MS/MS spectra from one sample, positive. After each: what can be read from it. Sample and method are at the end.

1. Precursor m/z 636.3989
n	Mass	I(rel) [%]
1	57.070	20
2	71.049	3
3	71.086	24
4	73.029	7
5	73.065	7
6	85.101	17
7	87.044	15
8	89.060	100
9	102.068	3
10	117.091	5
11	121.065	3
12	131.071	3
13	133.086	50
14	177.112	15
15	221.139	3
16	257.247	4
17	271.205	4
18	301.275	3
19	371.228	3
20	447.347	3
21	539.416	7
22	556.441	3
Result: Ion C28H62NO12S+, likely [M+NH4]+ of C28H58O12S; structure open. A better scan would help confirm this. (p = 0.76). tR 6.0 min.
Possible structures for C28H58O12S [M+NH4]+ (probability): 0.36 CCCCCCCCCCCCOCCOCCOCCOCCOCCOCCOCCOCCOS(=O)(=O)O; 0.64 not listed
Annotated peaks: 57.070 C4H9+; 71.086 C5H11+; 73.029 C3H5O2+; 73.065 C4H9O+; 85.101 C6H13+; 87.044 C4H7O2+; 89.060 C4H9O2+; 117.091 C6H13O2+; 177.112 C8H17O4+; 271.205 C19H27O+; 539.416 C28H59O9+ loss of H3NO3S

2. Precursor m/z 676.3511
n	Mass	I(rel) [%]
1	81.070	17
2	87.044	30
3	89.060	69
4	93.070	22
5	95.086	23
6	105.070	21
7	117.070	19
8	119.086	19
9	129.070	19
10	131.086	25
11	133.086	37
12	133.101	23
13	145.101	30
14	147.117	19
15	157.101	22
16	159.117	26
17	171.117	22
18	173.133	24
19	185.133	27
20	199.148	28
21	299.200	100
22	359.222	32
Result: Tentative formulas, best first: C32H54NO14+, score 0.30. Fragments with one fitting formula: 173.133 C13H17+, 171.117 C13H15+, 159.117 C12H15+, 157.101 C12H13+, 147.117 C11H15+, 145.101 C11H13+, 131.086 C10H11+, 129.070 C10H9+, 119.086 C9H11+, 117.070 C9H9+, 105.070 C8H9+, 95.086 C7H11+, 93.070 C7H9+, 89.060 C4H9O2+, 87.044 C4H7O2+, 81.070 C6H9+. Possible markers: 89.060 (polyethylene glycol unit). tR 6.0 min.

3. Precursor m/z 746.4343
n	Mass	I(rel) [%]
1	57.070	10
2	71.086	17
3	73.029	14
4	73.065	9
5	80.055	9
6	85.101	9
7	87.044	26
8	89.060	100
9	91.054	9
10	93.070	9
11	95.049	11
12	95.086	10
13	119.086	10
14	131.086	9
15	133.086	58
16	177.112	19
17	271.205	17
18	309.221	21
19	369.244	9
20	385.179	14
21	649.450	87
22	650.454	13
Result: Tentative formulas, best first: C34H68NO14S+, score 0.57. Assuming C34H68NO14S+: peaks explained: 649.450 C34H65O11+, 385.179 C26H25O3+, 369.244 C24H33O3+, 309.221 C22H29O+, 271.205 C19H27O+, 177.112 C8H17O4+, 131.086 C10H11+, 119.086 C9H11+, 95.086 C7H11+, 95.049 C6H7O+, 93.070 C7H9+, 91.054 C7H7+, 89.060 C4H9O2+, 87.044 C4H7O2+, 85.101 C6H13+, 73.065 C4H9O+, 73.029 C3H5O2+, 71.086 C5H11+, 57.070 C4H9+. tR 6.0 min.

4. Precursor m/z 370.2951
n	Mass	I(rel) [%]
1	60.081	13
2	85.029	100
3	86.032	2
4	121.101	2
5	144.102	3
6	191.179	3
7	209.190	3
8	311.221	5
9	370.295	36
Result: Ion C21H40NO4+, likely [M]+ of C21H40NO4; structure open. Likely class: Fatty Acyls. (p = 0.89). tR 6.0 min.
Annotated peaks: 60.081 C3H10N+; 85.029 C4H5O2+; 311.221 C18H31O4+ loss of C3H9N; 370.295 C21H40NO4+ (precursor)

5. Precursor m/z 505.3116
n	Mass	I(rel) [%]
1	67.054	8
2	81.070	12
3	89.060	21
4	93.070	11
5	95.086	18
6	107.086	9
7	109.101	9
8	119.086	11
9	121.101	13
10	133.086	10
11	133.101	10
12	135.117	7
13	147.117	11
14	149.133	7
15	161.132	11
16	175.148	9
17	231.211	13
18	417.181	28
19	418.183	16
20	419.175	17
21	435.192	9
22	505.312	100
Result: Ion formula probably C24H50KO8+. Another ion of the same compound would help confirm this. (p = 0.51). tR 6.2 min.
Annotated peaks: 67.054 C5H7+; 81.070 C6H9+; 89.060 C4H9O2+; 93.070 C7H9+; 95.086 C7H11+; 107.086 C8H11+; 109.101 C8H13+; 119.086 C9H11+; 121.101 C9H13+; 135.117 C10H15+; 147.117 C11H15+; 149.133 C11H17+; 161.132 C12H17+; 175.148 C13H19+; 231.211 C17H27+; 505.312 C24H50KO8+ (precursor)

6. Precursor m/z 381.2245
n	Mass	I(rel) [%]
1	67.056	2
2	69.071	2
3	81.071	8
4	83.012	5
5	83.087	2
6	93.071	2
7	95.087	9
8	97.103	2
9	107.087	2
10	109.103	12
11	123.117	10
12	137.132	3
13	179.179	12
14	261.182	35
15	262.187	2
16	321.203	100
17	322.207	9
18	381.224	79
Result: Ion C19H34NaO6+, likely [M+Na]+ of C19H34O6; structure open. A better scan would help confirm this. (p = 0.93). tR 6.3 min.
Annotated peaks: 123.117 C9H15+; 179.179 C13H23+; 261.182 C15H26NaO2+ loss of C4H8O4; 321.203 C17H30NaO4+ loss of C2H4O2; 381.224 C19H34NaO6+ (precursor)

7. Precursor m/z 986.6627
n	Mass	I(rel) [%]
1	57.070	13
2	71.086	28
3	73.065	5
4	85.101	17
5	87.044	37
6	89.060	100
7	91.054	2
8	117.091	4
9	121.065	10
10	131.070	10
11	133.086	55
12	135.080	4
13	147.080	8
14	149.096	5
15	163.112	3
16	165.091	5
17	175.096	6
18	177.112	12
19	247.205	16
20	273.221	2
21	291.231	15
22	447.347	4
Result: Tentatively CCCCCCCCCc1ccc(OCCOCCOCCOCCOCCOCCOCCOCCOCCOCCOCCOCCOCCOCCOCCOCCOCCO)cc1 or a related isomer (C49H92O18, [M+NH4]+). (p = 0.52). tR 6.6 min.
Possible structures for C49H92O18 [M+NH4]+ (probability): 0.37 CCCCCCCCCc1ccc(OCCOCCOCCOCCOCCOCCOCCOCCOCCOCCOCCOCCOCCOCCOCCOCCOCCO)cc1; 0.08 CCCCCCC(C)(C)c1ccc(OCCOCCOCCOCCOCCOCCOCCOCCOCCOCCOCCOCCOCCOCCOCCOCCOCCO)cc1; 0.07 CCCCCC(C)(CC)c1ccc(OCCOCCOCCOCCOCCOCCOCCOCCOCCOCCOCCOCCOCCOCCOCCOCCOCCO)cc1; 0.48 not listed
Annotated peaks: 57.070 C4H9+; 71.086 C5H11+; 73.065 C4H9O+; 85.101 C6H13+; 87.044 C4H7O2+; 89.060 C4H9O2+; 121.065 C8H9O+; 131.070 C6H11O3+; 147.080 C10H11O+; 149.096 C10H13O+; 165.091 C10H13O2+; 175.096 C8H15O4+; 177.112 C8H17O4+; 247.205 C17H27O+; 291.231 C19H31O2+

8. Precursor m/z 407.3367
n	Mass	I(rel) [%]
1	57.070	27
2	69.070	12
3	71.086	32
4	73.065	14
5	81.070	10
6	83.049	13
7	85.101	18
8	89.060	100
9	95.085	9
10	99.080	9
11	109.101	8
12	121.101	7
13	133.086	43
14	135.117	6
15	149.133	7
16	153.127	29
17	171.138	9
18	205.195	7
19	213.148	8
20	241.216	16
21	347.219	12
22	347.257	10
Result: [M+H]+ of C22H46O6; probably Laureth-5, CCCCCCCCCCCCOCCOCCOCCOCCOCCO or a near isomer. (p = 0.81). tR 7.0 min.
Possible structures for C22H46O6 [M+H]+ (probability): 0.81 Laureth-5, CCCCCCCCCCCCOCCOCCOCCOCCOCCO; 0.19 not listed
Annotated peaks: 57.070 C4H9+; 69.070 C5H9+; 71.086 C5H11+; 73.065 C4H9O+; 81.070 C6H9+; 83.049 C5H7O+; 85.101 C6H13+; 95.085 C7H11+; 99.080 C6H11O+; 109.101 C8H13+; 121.101 C9H13+; 135.117 C10H15+; 149.133 C11H17+; 153.127 C10H17O+; 171.138 C10H19O2+; 205.195 C15H25+; 213.148 C12H21O3+ loss of C10H26O3

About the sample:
Species: Homo sapiens
Instrument: Q Exactive
Study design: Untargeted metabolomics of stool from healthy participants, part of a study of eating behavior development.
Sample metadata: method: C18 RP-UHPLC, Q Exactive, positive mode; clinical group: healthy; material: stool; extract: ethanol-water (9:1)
Data set: SEED Group - Eating behavior development in infants
Tags: Metabolomics
